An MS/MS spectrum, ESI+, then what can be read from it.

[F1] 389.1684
{86.096, 629} <C5H12N+>|{87.055, 62} <C3H7N2O+>|{129.102, 36} <C6H13N2O+>|{173.128, 593} <C8H17N2O2+>|{189.123, 269} <C8H17N2O3+>|{201.123, 250} <C9H17N2O3+>|{215.261, 30}|{314.123, 74} <C15H19N2NaO4+•>|{314.207, 34}|{389.168, 1000} <C18H26N2NaO6+ precursor>
What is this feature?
Ion formula probably C18H26N2NaO6+. This ion alone may not settle the call. RT 2.6 min.

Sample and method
Source given for the study: environmental samples
MS platform: Q Exactive
Method: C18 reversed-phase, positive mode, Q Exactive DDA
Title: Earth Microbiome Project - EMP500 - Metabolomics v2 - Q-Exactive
